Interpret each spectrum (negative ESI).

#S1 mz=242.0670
* mz=61.988 int=43
* mz=198.041 int=76 = C8H8NO5-
* mz=242.066 int=100 = C10H12NO6- (precursor)
What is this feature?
The ion is C10H12NO6-.

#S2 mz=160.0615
* mz=59.014 int=100 = C2H3O2-
* mz=74.025 int=33 = C2H4NO2-
Annotation?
C6H10NO4-; most likely C6H11NO4 as [M-H]-. No structure assigned.
Possible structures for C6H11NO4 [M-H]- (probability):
  4-[acetyl(hydroxy)amino]butanoic acid, CC(=O)N(O)CCCC(=O)O: 0.43
  none of these: 0.57

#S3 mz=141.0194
* mz=69.035 int=24 = C4H5O-
* mz=97.030 int=100 = C5H5O2-
* mz=141.019 int=31 = C6H5O4- (precursor)
What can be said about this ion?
C6H5O4-; most likely C6H6O4 as [M-H]-. No structure assigned.
Possible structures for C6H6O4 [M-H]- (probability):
  4-hydroxymuconic semialdehyde, O=CC=C(O)C=CC(=O)O: 0.12
  5-hydroxymethyl-2-furancarboxylic acid, O=C(O)c1ccc(CO)o1: 0.10
  2-hydroxy-6-oxohexa-2,4-dienoic acid, O=CC=CC=C(O)C(=O)O: 0.04
  cis,cis-muconic acid, O=C(O)C=CC=CC(=O)O: 0.04
  none of these: 0.70

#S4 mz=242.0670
* mz=61.988 int=70
* mz=198.041 int=80 = C8H8NO5-
* mz=242.066 int=100 = C10H12NO6- (precursor)
What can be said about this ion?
The ion is C10H12NO6-.

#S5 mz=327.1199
* mz=72.009 int=100 = C2H2NO2-
* mz=265.120 int=46 = C13H17N2O4-
Which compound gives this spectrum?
Ion formula probably C14H19N2O7-.

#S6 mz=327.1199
* mz=72.009 int=54 = C2H2NO2-
* mz=265.120 int=48 = C13H17N2O4-
* mz=327.121 int=100 = C14H19N2O7- (precursor)
Annotation?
Ion formula probably C14H19N2O7-.

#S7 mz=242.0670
* mz=61.988 int=39
* mz=198.041 int=74 = C8H8NO5-
* mz=242.066 int=100 = C10H12NO6- (precursor)
Best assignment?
The ion is C10H12NO6-.

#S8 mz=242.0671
* mz=61.988 int=100
* mz=198.041 int=55 = C8H8NO5-
Identity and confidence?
The ion is C10H12NO6-.

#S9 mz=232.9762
* mz=109.030 int=14 = C6H5O2-
* mz=153.019 int=100 = C7H5O4-
* mz=232.976 int=79 = C7H5O7S- (precursor)
Annotation?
C7H5O7S-; most likely C7H6O7S as [M-H]-. No structure assigned. Likely class: Organic sulfuric acids and derivatives.

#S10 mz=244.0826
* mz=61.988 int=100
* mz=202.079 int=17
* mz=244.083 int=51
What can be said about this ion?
The ion is C10H14NO6-.

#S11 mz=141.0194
* mz=69.035 int=23 = C4H5O-
* mz=97.030 int=100 = C5H5O2-
* mz=141.019 int=37 = C6H5O4- (precursor)
Which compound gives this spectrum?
C6H5O4-; most likely C6H6O4 as [M-H]-. No structure assigned.
Possible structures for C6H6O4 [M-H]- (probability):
  4-hydroxymuconic semialdehyde, O=CC=C(O)C=CC(=O)O: 0.12
  5-hydroxymethyl-2-furancarboxylic acid, O=C(O)c1ccc(CO)o1: 0.10
  2-hydroxy-6-oxohexa-2,4-dienoic acid, O=CC=CC=C(O)C(=O)O: 0.04
  cis,cis-muconic acid, O=C(O)C=CC=CC(=O)O: 0.04
  none of these: 0.70

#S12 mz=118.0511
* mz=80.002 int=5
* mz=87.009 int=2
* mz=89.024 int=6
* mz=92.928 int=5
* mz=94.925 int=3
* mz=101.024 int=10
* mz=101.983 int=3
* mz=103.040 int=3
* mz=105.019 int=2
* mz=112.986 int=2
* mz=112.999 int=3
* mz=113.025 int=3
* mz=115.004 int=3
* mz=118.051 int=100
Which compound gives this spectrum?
C4H8NO3-; most likely C4H9NO3 as [M-H]-. No structure assigned.

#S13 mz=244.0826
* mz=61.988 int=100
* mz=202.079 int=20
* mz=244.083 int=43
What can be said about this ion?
The ion is C10H14NO6-.

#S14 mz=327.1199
* mz=242.067 int=18 = C10H12NO6-
* mz=244.067 int=14
* mz=327.120 int=100 = C14H19N2O7- (precursor)
Annotation?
The ion is C14H19N2O7-. This scan alone may not settle the call.

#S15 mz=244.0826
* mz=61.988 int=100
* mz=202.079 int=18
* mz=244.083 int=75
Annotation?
The ion is C10H14NO6-.

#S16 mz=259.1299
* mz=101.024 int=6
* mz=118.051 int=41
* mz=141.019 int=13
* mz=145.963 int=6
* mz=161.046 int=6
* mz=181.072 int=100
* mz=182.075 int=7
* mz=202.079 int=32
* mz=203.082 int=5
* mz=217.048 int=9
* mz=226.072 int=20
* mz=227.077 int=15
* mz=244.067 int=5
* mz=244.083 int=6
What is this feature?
The ion is C11H19N2O5-. This scan alone may not settle the call. Much of the strong signal is not assigned to this ion.

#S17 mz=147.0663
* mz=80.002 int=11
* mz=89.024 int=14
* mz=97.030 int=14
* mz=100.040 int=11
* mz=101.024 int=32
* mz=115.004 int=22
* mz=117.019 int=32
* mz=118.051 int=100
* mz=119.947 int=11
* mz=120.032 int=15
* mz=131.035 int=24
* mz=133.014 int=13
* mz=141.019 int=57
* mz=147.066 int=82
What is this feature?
C6H11O4-; most likely C6H12O4 as [M-H]-. No structure assigned.

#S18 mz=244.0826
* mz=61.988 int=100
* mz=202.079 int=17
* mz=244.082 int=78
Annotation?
The ion is C10H14NO6-.

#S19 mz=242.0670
* mz=61.988 int=48
* mz=198.041 int=83 = C8H8NO5-
* mz=242.066 int=100 = C10H12NO6- (precursor)
Identity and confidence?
The ion is C10H12NO6-.

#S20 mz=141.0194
* mz=69.035 int=23 = C4H5O-
* mz=97.030 int=100 = C5H5O2-
* mz=141.019 int=39 = C6H5O4- (precursor)
Annotation?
C6H5O4-; most likely C6H6O4 as [M-H]-. No structure assigned.
Possible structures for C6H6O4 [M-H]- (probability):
  4-hydroxymuconic semialdehyde, O=CC=C(O)C=CC(=O)O: 0.12
  5-hydroxymethyl-2-furancarboxylic acid, O=C(O)c1ccc(CO)o1: 0.10
  2-hydroxy-6-oxohexa-2,4-dienoic acid, O=CC=CC=C(O)C(=O)O: 0.04
  cis,cis-muconic acid, O=C(O)C=CC=CC(=O)O: 0.04
  none of these: 0.70

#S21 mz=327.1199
* mz=72.009 int=53 = C2H2NO2-
* mz=265.120 int=49 = C13H17N2O4-
* mz=327.121 int=100 = C14H19N2O7- (precursor)
What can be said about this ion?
Ion formula probably C14H19N2O7-.

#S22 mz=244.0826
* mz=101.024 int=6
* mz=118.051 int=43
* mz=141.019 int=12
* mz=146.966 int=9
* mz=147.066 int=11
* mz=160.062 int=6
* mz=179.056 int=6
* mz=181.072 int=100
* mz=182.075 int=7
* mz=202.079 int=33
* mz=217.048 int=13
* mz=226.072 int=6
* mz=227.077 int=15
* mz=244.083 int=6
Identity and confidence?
Ion formula probably C10H14NO6-.

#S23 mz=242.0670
* mz=61.988 int=65
* mz=198.041 int=73 = C8H8NO5-
* mz=242.066 int=100 = C10H12NO6- (precursor)
Best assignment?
The ion is C10H12NO6-.

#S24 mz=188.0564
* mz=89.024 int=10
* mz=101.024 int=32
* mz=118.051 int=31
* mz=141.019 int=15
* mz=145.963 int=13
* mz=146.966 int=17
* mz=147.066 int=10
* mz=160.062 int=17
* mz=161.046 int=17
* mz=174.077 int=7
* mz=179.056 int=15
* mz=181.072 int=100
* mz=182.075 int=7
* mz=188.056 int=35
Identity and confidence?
Ion formula probably C7H10NO5-.

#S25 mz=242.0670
* mz=61.988 int=45
* mz=198.041 int=71 = C8H8NO5-
* mz=242.066 int=100 = C10H12NO6- (precursor)
What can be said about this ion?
The ion is C10H12NO6-.

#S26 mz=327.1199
* mz=72.009 int=100 = C2H2NO2-
* mz=265.120 int=45 = C13H17N2O4-
Annotation?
Ion formula probably C14H19N2O7-.

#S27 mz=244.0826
* mz=61.988 int=66
* mz=200.092 int=19 = C9H14NO4-
* mz=244.083 int=100 = C10H14NO6- (precursor)
Which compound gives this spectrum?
The ion is C10H14NO6-. Likely class: Carboxylic acids and derivatives. This scan alone may not settle the call.

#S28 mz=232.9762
* mz=109.029 int=14 = C6H5O2-
* mz=153.019 int=100 = C7H5O4-
* mz=232.976 int=78 = C7H5O7S- (precursor)
Which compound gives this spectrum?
C7H5O7S-; most likely C7H6O7S as [M-H]-. No structure assigned. Likely class: Organic sulfuric acids and derivatives.

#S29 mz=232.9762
* mz=109.030 int=14 = C6H5O2-
* mz=153.019 int=100 = C7H5O4-
* mz=232.976 int=78 = C7H5O7S- (precursor)
Which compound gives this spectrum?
C7H5O7S-; most likely C7H6O7S as [M-H]-. No structure assigned.
